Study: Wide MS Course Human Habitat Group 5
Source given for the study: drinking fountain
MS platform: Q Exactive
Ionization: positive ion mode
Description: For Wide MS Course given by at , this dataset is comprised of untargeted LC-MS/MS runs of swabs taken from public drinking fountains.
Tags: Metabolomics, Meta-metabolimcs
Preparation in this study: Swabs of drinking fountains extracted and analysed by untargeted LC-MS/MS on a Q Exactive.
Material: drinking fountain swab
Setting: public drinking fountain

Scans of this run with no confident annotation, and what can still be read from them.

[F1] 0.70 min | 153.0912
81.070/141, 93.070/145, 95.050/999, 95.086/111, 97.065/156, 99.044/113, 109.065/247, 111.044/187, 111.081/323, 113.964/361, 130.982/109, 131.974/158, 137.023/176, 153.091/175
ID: C9H13O2+; most likely C9H12O2 as [M+H]+. No structure assigned.
Assigned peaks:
  111.081: C7H11O+ loss of C2H2O
  111.044: C6H7O2+ loss of C3H6
  109.065: C7H9O+ loss of C2H4O
  99.044: C5H7O2+ loss of C4H6
  97.065: C6H9O+ loss of C3H4O
  95.086: C7H11+ loss of C2H2O2
  95.050: C6H7O+ loss of C3H6O
  93.070: C7H9+ loss of C2H4O2
  81.070: C6H9+ loss of C3H4O2

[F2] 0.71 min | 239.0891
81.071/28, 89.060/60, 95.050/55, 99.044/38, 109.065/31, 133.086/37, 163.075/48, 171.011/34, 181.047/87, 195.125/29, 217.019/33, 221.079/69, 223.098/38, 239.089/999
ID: C10H16NaO5+; most likely C10H16O5 as [M+Na]+. No structure assigned.

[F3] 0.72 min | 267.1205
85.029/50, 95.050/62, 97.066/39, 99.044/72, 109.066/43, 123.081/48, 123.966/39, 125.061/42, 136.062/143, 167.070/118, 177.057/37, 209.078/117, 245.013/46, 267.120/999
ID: Ion formula probably C12H20NaO5+. This scan alone may not settle the call.

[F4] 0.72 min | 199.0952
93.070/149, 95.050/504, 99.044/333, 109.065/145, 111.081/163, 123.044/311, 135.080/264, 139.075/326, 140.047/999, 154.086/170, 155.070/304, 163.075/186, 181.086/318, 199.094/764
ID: Losses from the precursor: H2O to 181.086, 2 H2O to 163.075, C2H4O2 to 139.075. By mass alone: 123.044 C7H7O2+, 111.081 C7H11O+, 109.065 C7H9O+, 99.044 C5H7O2+, 95.050 C6H7O+, 93.070 C7H9+.

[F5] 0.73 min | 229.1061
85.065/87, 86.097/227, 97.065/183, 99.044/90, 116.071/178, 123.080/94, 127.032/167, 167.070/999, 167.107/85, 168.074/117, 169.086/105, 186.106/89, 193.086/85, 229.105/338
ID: Losses from the precursor: C2H4O2 to 169.086, C5H8O4 to 97.065. By mass alone: 99.044 C5H7O2+, 97.065 C6H9O+, 86.097 C5H12N+, 85.065 C5H9O+. Often a marker: 86.097 (leucine or isoleucine immonium); isomers are possible.

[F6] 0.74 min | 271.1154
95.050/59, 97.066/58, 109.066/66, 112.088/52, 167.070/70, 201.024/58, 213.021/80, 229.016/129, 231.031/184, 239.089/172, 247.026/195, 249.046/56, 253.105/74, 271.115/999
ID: Losses from the precursor: H2O to 253.105, CH4O to 239.089.

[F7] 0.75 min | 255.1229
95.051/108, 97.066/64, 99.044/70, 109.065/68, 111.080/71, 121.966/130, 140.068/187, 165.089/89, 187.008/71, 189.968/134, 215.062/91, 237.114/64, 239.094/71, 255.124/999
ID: Losses from the precursor: C6H10O4 to 109.065. By mass alone: 111.080 C7H11O+, 109.065 C7H9O+, 99.044 C5H7O2+.

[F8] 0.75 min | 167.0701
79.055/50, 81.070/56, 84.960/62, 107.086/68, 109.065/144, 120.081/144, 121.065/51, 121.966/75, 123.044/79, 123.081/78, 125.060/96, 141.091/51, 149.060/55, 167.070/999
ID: Losses from the precursor: H2O to 149.060, C2H2O to 125.060, CH2O2 to 121.065, C3H2O3 to 81.070. By mass alone: 125.060 C7H9O2+, 123.044 C7H7O2+, 121.065 C8H9O+, 109.065 C7H9O+, 107.086 C8H11+, 81.070 C6H9+, 79.055 C6H7+.

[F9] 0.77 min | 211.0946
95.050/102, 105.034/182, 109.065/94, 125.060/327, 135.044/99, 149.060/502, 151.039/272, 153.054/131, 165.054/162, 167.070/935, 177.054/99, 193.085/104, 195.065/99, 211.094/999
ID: Ion formula probably C9H16NaO4+. The call may need more than this one scan.

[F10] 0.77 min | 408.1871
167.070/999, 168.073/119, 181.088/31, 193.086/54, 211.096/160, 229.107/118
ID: [M+NH4]+ of C17H26O10; a weak lead is COc1cc(CC(O)CO)cc(OC)c1OC1OC(CO)C(O)C(O)C1O or something close to it.
Assigned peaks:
  229.107: C11H17O5+
  211.096: C11H15O4+
  193.086: C11H13O3+
  167.070: C9H11O3+
Candidates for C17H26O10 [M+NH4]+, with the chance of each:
  COc1cc(CC(O)CO)cc(OC)c1OC1OC(CO)C(O)C(O)C1O: 53%
  Todatriol glucoside, COc1cc(CC(O)COC2OC(CO)C(O)C(O)C2O)cc(O)c1OC: 10%
  COc1cc(CC(O)COC2OC(CO)C(O)C(O)C2O)cc(OC)c1O: 6%
  none of these: 31%

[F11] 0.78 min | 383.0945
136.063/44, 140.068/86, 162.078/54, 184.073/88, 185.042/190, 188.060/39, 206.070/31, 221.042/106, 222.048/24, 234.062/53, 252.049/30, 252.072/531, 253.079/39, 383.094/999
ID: Ion formula probably C15H20NaO10+.

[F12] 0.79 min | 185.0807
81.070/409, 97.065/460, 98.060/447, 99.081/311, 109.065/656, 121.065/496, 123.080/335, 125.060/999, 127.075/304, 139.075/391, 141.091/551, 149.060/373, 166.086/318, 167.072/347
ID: C9H13O4+; most likely C9H12O4 as [M+H]+. No structure assigned.
Assigned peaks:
  149.060: C9H9O2+ loss of 2 H2O
  141.091: C8H13O2+ loss of CO2
  139.075: C8H11O2+ loss of CH2O2
  127.075: C7H11O2+ loss of C2H2O2
  125.060: C7H9O2+ loss of C2H4O2
  121.065: C8H9O+ loss of CH2O2 + H2O
  109.065: C7H9O+ loss of C2H4O3
  99.081: C6H11O+ loss of C3H2O3
  97.065: C6H9O+ loss of C3H4O3
  81.070: C6H9+
Candidates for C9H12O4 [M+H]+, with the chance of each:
  Vanylglycol, COc1cc(C(O)CO)ccc1O: 15%
  none of these: 85%

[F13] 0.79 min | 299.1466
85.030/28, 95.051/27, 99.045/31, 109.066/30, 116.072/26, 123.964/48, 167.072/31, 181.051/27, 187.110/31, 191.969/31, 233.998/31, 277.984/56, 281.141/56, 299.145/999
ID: Ion formula probably C13H24NaO6+. May be an in-source fragment.

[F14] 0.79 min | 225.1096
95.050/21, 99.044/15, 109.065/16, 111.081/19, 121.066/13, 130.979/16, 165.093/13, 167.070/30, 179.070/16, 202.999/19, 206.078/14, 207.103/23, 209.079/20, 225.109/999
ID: C10H18NaO4+; most likely C10H18O4 as [M+Na]+. No structure assigned.

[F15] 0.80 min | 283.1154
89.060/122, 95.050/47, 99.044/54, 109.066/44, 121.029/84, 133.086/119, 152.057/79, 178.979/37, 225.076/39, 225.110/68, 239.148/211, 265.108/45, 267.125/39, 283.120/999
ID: By mass alone: 99.044 C5H7O2+, 89.060 C4H9O2+. Often a marker: 89.060 (polyethylene glycol unit); isomers are possible.

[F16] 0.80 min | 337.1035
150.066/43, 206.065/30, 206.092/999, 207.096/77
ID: Ion formula probably C18H18NaO5+. Another ion of the same compound would help confirm this.

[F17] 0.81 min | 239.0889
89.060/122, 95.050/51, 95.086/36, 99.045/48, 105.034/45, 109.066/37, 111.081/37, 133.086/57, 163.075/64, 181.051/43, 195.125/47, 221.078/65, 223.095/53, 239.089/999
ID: Ion formula C10H16NaO5+; adduct and structure open. This scan alone may not settle the call.

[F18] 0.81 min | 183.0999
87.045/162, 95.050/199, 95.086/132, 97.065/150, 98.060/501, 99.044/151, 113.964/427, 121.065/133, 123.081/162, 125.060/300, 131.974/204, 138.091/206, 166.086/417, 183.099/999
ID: Ion formula C6H11N6O+; adduct and structure open. May be an in-source fragment.

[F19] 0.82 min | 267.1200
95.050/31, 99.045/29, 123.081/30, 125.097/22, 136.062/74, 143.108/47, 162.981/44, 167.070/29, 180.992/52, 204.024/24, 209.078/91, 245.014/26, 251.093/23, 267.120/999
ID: C12H20NaO5+; most likely C12H20O5 as [M+Na]+. No structure assigned.

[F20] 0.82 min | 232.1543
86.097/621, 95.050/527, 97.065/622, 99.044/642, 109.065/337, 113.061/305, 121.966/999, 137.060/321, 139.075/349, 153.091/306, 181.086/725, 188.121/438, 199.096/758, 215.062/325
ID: Ion formula probably C11H22NO4+.

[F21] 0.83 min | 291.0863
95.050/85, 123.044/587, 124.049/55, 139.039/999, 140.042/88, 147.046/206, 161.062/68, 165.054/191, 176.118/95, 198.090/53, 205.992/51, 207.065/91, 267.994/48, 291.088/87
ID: Likely epicatechin, Oc1cc(O)c2c(c1)OC(c1ccc(O)c(O)c1)C(O)C2 (C15H14O6, [M+H]+). This scan alone may not settle the call.
Assigned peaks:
  291.088: precursor
  207.065: C11H11O4+ loss of C4H4O2
  165.054: C9H9O3+
  139.039: C7H7O3+
  123.044: C7H7O2+
  95.050: C6H7O+
Candidates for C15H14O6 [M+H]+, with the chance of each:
  epicatechin, Oc1cc(O)c2c(c1)OC(c1ccc(O)c(O)c1)C(O)C2: 73%
  Oc1cc(O)c(CC2OC2c2ccc(O)c(O)c2)c(O)c1: 3%
  none of these: 24%

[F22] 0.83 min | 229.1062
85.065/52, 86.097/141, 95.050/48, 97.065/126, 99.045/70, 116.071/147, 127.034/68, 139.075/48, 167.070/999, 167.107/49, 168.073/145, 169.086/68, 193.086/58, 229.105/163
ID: Losses from the precursor: C5H8O4 to 97.065. By mass alone: 99.045 C5H7O2+, 97.065 C6H9O+, 86.097 C5H12N+, 85.065 C5H9O+.

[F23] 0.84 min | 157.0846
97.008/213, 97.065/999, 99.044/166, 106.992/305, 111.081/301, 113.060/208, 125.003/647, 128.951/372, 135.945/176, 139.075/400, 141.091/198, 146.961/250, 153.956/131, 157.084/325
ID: Losses from the precursor: H2O to 139.075. By mass alone: 113.060 C6H9O2+, 111.081 C7H11O+, 99.044 C5H7O2+, 97.065 C6H9O+.

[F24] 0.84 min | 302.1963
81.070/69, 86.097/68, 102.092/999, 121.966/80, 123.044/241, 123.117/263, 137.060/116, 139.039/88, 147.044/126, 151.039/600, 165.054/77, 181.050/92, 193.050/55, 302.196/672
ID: Tentatively CC1(C)CC(OC(=O)CCC(=O)O)CC(C)(C)N1CCO (C15H27NO5, [M+H]+).
Assigned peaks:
  302.196: precursor
  165.054: C9H9O3+
  151.039: C8H7O3+
  147.044: C9H7O2+
  139.039: C7H7O3+
  137.060: C8H9O2+
  123.117: C9H15+
  123.044: C7H7O2+
  102.092: C5H12NO+
  86.097: C5H12N+
  81.070: C6H9+
Candidates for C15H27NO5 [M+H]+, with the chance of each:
  CC1(C)CC(OC(=O)CCC(=O)O)CC(C)(C)N1CCO: 70%
  none of these: 30%

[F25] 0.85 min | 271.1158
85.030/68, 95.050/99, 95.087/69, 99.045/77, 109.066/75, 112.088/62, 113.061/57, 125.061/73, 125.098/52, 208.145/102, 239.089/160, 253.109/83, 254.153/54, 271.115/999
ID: Reads as inorganic or metal-containing ion. This scan alone may not settle the call.

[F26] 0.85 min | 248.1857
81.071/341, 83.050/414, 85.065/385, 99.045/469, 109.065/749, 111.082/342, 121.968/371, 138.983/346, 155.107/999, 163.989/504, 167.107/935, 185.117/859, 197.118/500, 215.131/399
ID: C12H26NO4+; most likely C12H22O4 as [M+NH4]+. No structure assigned.

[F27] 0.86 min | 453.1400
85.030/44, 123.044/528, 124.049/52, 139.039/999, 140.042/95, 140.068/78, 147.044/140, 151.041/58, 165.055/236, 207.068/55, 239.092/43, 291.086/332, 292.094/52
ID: [M+H]+ of C21H24O11; a weak lead is Catechin 7-O-glucopyranoside, OCC1OC(Oc2cc(O)c3c(c2)OC(c2ccc(O)c(O)c2)C(O)C3)C(O)C(O)C1O or something close to it.
Assigned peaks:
  291.086: C15H15O6+
  239.092: C12H15O5+
  165.055: C9H9O3+
  147.044: C9H7O2+
  139.039: C7H7O3+
  123.044: C7H7O2+
Candidates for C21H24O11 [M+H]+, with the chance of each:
  Catechin 7-O-glucopyranoside, OCC1OC(Oc2cc(O)c3c(c2)OC(c2ccc(O)c(O)c2)C(O)C3)C(O)C(O)C1O: 50%
  Catechin-5-O-glucoside, OCC1OC(Oc2cc(O)cc3c2CC(O)C(c2ccc(O)c(O)c2)O3)C(O)C(O)C1O: 17%
  Catechin 4'-O-glucopyranoside, OCC1OC(Oc2ccc(C3Oc4cc(O)cc(O)c4CC3O)cc2O)C(O)C(O)C1O: 7%
  Catechin 3'-glucoside, OCC1OC(Oc2cc(C3Oc4cc(O)cc(O)c4CC3O)ccc2O)C(O)C(O)C1O: 5%
  none of these: 21%

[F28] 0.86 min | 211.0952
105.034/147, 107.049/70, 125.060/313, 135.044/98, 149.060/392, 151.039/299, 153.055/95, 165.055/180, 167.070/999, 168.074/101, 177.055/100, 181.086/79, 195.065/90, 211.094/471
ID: Ion formula probably C11H15O4+. This scan alone may not settle the call.
Assigned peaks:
  211.094: precursor
  195.065: C10H11O4+ loss of CH4
  181.086: C10H13O3+ loss of CH2O
  177.055: C10H9O3+ loss of CH6O
  167.070: C9H11O3+ loss of C2H4O
  165.055: C9H9O3+ loss of C2H6O
  153.055: C8H9O3+ loss of C3H6O
  151.039: C8H7O3+ loss of C3H8O
  149.060: C9H9O2+ loss of C2H6O2
  135.044: C8H7O2+ loss of C3H8O2
  125.060: C7H9O2+ loss of C4H6O2
  107.049: C7H7O+
  105.034: C7H5O+

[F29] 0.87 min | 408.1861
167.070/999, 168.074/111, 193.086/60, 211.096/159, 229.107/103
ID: [M+NH4]+ of C17H26O10; a weak lead is COc1cc(CC(O)CO)cc(OC)c1OC1OC(CO)C(O)C(O)C1O or something close to it.
Assigned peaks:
  229.107: C11H17O5+
  211.096: C11H15O4+
  193.086: C11H13O3+
  167.070: C9H11O3+
Candidates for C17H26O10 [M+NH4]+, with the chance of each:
  COc1cc(CC(O)CO)cc(OC)c1OC1OC(CO)C(O)C(O)C1O: 53%
  Todatriol glucoside, COc1cc(CC(O)COC2OC(CO)C(O)C(O)C2O)cc(O)c1OC: 10%
  COc1cc(CC(O)COC2OC(CO)C(O)C(O)C2O)cc(OC)c1O: 6%
  none of these: 31%
